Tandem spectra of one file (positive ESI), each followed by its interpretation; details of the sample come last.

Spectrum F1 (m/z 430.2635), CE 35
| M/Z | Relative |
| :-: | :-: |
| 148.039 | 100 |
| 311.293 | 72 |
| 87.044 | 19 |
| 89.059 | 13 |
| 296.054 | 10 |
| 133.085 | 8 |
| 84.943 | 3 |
Unknown. The spectrum may be mixed. RT = 157 s

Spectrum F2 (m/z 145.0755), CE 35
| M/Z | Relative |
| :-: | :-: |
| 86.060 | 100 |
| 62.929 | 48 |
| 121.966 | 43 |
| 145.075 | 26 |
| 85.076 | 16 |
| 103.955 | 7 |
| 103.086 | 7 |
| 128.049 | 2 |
Best ion formula, uncertain: C9H9N2+. This spectrum alone may not be enough to confirm it. Some main peaks are unassigned, so the spectrum may be mixed. The spectrum may be mixed. RT = 270 s

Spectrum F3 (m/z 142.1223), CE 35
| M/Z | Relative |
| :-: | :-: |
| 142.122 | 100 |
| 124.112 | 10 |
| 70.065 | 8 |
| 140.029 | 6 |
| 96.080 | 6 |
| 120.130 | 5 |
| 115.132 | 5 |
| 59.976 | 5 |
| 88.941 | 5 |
Best ion formula, uncertain: C8H16NO+. RT = 349 s

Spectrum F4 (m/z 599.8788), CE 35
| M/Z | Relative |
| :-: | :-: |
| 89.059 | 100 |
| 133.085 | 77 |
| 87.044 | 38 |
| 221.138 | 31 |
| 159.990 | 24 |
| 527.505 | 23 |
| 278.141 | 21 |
No annotation. The spectrum may be mixed. RT = 219 s

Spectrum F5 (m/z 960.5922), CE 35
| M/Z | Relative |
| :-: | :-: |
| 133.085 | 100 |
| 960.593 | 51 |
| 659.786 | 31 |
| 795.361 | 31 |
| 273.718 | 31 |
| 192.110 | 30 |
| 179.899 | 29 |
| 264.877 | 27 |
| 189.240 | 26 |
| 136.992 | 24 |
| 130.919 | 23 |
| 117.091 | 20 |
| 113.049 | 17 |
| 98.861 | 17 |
Unknown. RT = 163 s

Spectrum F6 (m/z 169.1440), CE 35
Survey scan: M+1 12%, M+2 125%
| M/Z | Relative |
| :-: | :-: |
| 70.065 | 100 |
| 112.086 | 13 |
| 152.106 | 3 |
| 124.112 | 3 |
Ion C8H17N4+, likely [M+H]+ of C8H16N4; structure open. RT = 232 s.
Fragment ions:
  70.065: C4H8N+ (loss of C4H9N3)
  112.086: C5H10N3+ (loss of C3H7N)
Possible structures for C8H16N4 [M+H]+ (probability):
  1,3,6,8-tetraazatricyclo[6.2.1.1(3,6)]dodecane, C1CN2CN1CN1CCN(C1)C2: 0.30
  1,3,6,8-tetraazatricyclo[4,4,1,1(3,8)]dodecane, C1CN2CN3CCN(CN1C3)C2: 0.06
  other: 0.64

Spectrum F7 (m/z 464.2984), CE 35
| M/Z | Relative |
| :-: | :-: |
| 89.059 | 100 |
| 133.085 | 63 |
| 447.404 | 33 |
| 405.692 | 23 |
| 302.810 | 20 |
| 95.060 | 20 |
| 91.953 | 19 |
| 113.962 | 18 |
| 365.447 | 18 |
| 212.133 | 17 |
Unknown. RT = 183 s

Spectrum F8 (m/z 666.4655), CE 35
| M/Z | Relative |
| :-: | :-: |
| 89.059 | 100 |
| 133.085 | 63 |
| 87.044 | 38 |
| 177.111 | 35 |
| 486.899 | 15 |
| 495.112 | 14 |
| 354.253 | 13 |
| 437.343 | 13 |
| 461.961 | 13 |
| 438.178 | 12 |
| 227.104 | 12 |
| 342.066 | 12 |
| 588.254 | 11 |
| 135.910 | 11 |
Ranked ion formulas (unconfirmed): C36H64N3O8+ (score 0.13, explains 67%). The spectrum may be mixed. RT = 305 s

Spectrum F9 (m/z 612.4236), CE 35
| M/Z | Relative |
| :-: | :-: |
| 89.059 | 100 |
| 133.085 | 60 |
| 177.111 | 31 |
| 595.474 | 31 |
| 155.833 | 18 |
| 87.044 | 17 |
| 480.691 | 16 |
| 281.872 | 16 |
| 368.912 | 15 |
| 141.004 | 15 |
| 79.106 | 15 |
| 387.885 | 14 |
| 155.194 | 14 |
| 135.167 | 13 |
Unknown. The spectrum may be mixed. RT = 286 s

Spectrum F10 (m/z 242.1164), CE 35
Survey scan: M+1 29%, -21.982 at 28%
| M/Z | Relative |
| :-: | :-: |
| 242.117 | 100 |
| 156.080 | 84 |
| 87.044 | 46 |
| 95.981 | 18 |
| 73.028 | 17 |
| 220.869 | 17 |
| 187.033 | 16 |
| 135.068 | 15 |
Best ion formula, uncertain: C15H16NO2+. RT = 214 s.
Fragment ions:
  73.028: C3H5O2+ (loss of C12H11N)
  87.044: C4H7O2+ (loss of C11H9N)
  156.080: C11H10N+ (loss of C4H6O2)
  242.117: precursor

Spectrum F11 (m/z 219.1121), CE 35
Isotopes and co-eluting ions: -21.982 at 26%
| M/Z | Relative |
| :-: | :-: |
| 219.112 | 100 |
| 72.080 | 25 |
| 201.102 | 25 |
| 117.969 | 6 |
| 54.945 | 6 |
Ion C12H15N2O2+, likely [M+H]+ of C12H14N2O2; structure open. RT = 273 s.
Fragment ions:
  72.080: C4H10N+ (loss of C8H5NO2)
  201.102: C12H13N2O+ (loss of H2O)
  219.112: precursor

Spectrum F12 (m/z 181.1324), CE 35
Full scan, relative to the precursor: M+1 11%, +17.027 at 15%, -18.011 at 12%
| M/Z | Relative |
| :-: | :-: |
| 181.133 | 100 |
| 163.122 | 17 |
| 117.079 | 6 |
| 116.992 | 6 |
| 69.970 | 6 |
Composition C10H17N2O+; not identified further. A better scan would help confirm this. RT = 219 s

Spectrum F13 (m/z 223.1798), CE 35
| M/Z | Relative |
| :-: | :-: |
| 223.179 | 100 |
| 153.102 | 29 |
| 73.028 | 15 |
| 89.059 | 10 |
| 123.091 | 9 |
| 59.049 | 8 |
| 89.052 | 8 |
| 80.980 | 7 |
No annotation. RT = 165 s

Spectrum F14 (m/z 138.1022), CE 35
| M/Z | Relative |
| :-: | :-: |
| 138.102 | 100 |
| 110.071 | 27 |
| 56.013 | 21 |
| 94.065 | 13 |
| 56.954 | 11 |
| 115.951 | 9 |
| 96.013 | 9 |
Best ion formula, uncertain: C7H12N3+. RT = 221 s

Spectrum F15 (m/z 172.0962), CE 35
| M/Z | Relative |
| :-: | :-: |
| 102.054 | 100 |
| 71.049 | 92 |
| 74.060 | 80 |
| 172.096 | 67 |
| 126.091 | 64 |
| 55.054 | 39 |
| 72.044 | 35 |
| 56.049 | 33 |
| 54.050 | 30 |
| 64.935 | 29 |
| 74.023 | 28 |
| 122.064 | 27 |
[M+H]+ of C8H13NO3, probably C4-homoserine lactone, CCCC(=O)NC1CCOC1=O. RT = 188 s.
Fragment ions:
  55.054: C4H7+ (loss of C4H7NO3)
  56.049: C3H6N+ (loss of C5H8O3)
  71.049: C4H7O+ (*C(=O)CCC)
  72.044: C3H6NO+ (loss of C5H8O2)
  74.023: C2H4NO2+ (loss of C6H10O)
  74.060: C3H8NO+ (loss of C5H6O2)
  102.054: C4H8NO2+ (*NC1CCOC1=O)
  126.091: C7H12NO+ (loss of CH2O2)
  172.096: precursor
Possible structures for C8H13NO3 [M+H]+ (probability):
  C4-homoserine lactone, CCCC(=O)NC1CCOC1=O: 0.75
  other: 0.25

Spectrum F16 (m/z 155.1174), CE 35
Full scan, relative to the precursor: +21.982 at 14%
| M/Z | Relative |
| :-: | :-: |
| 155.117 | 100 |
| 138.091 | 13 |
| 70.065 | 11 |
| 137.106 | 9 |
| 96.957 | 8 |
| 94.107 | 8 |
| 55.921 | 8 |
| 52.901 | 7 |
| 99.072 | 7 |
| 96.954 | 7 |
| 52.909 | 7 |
Composition C8H15N2O+; not identified further. RT = 271 s

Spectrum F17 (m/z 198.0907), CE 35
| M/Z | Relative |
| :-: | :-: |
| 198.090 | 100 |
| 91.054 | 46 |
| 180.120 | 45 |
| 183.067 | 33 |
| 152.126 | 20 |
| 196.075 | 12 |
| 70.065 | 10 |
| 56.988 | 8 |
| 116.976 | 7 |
Best ion formula, uncertain: C13H12NO+. RT = 254 s

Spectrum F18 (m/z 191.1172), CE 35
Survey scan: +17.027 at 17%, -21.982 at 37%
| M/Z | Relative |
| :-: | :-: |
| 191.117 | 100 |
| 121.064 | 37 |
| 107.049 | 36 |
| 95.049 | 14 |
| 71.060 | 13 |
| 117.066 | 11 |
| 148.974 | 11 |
Ion C11H15N2O+, likely [M+H]+ of C11H14N2O; structure open. RT = 217 s.
Fragment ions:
  71.060: C3H7N2+ (loss of C8H8O)
  95.049: C6H7O+ (loss of C5H8N2)
  107.049: C7H7O+ (loss of C4H8N2)
  121.064: C8H9O+ (loss of C3H6N2)
  191.117: precursor
Possible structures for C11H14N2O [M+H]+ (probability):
  2-[2-(4,5-dihydro-1H-imidazol-2-yl)ethyl]phenol, Oc1ccccc1CCC1=NCCN1: 0.22
  4-[1-(4,5-dihydro-1H-imidazol-2-yl)ethyl]phenol, CC(C1=NCCN1)c1ccc(O)cc1: 0.03
  other: 0.75

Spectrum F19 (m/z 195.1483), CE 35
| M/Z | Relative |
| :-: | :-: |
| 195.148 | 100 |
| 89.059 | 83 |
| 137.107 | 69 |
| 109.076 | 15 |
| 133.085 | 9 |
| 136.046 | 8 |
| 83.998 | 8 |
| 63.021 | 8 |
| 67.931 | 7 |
Composition C11H19N2O+; not identified further. This ion alone may not settle the call. The spectrum may be mixed. RT = 169 s

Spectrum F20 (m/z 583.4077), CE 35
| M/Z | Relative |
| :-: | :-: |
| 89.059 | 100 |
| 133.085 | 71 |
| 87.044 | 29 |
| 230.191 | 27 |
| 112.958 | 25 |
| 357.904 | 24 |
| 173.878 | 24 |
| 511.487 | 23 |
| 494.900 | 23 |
Unknown. The spectrum may be mixed. RT = 359 s

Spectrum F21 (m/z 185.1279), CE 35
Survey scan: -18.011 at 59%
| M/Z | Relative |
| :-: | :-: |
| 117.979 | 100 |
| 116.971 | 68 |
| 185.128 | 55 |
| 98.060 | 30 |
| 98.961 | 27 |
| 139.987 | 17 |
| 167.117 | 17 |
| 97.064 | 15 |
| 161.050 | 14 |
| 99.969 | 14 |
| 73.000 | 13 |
Best ion formula, uncertain: C9H17N2O2+. This ion alone may not settle the call. Some main peaks are unassigned, so the spectrum may be mixed. RT = 280 s

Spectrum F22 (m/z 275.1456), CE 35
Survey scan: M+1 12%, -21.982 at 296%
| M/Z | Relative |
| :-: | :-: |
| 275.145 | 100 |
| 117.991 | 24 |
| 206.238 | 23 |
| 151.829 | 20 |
Composition C11H24NaO6+; not identified further. This ion alone may not settle the call. RT = 154 s

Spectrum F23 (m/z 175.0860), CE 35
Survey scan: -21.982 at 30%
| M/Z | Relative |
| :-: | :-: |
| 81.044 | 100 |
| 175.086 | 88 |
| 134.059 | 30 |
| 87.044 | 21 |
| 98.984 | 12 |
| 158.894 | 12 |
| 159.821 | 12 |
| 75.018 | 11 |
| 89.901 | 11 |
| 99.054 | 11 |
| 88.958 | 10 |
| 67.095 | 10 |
Ion C10H11N2O+, likely [M+H]+ of C10H10N2O; structure open. A better scan would help confirm this. RT = 254 s.
Fragment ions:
  81.044: C4H5N2+ (loss of C6H6O)
  99.054: C4H7N2O+ (loss of C6H4)
  134.059: C8H8NO+ (loss of C2H3N)
  175.086: precursor

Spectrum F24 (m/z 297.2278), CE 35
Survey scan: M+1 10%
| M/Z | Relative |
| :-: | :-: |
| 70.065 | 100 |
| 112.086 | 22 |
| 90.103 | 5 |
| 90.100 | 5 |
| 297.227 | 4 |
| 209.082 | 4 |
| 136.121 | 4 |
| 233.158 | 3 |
Ranked ion formulas (unconfirmed): C15H29N4O2+ (score 0.20, explains 60%). RT = 164 s

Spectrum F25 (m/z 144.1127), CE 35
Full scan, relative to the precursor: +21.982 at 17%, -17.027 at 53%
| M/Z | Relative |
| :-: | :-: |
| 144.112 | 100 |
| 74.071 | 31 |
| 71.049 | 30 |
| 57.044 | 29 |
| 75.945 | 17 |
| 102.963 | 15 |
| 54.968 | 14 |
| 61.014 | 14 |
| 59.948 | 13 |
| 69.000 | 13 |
Ion C6H14N3O+, likely [M+H]+ of C6H13N3O; structure open. A better scan would help confirm this. RT = 329 s.
Fragment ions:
  57.044: C2H5N2+ (loss of C4H9NO)
  71.049: C4H7O+ (loss of C2H7N3)
  144.112: precursor

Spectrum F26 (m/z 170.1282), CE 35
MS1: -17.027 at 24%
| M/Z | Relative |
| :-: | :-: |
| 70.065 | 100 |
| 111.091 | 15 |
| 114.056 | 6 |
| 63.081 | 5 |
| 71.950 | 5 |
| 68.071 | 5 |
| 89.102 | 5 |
Ion C8H16N3O+, likely [M+H]+ of C8H15N3O; structure open. RT = 245 s.
Fragment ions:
  70.065: C4H8N+ (loss of C4H8N2O)
  111.091: C6H11N2+ (loss of C2H5NO)

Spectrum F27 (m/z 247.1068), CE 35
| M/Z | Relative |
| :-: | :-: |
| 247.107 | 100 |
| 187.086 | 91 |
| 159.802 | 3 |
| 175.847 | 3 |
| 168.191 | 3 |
Ion C13H15N2O3+, likely [M+H]+ of C13H14N2O3; structure open. RT = 372 s.
Fragment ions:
  187.086: C11H11N2O+ (loss of C2H4O2)
  247.107: precursor

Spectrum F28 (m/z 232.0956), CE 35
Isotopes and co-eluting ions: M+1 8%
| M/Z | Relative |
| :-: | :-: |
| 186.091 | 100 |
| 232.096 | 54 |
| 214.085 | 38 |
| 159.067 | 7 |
Ion C13H14NO3+, likely [M+H]+ of C13H13NO3; structure open. RT = 176 s.
Fragment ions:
  186.091: C12H12NO+ (loss of CH2O2)
  214.085: C13H12NO2+ (loss of H2O)
  232.096: precursor

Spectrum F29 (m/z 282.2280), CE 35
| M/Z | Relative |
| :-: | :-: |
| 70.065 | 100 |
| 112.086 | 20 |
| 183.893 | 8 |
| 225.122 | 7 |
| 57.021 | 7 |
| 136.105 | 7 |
No confident match or formula. RT = 296 s

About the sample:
Source: Homo sapiens
MS platform: Obitrap ID-X Tribrid
Sample: material: tibial bone; time: 219 days post-mortem; method: HILIC, positive ESI, metabolomics; clinical group: deceased body donor; decomposition stage: Skeletonised
Dataset: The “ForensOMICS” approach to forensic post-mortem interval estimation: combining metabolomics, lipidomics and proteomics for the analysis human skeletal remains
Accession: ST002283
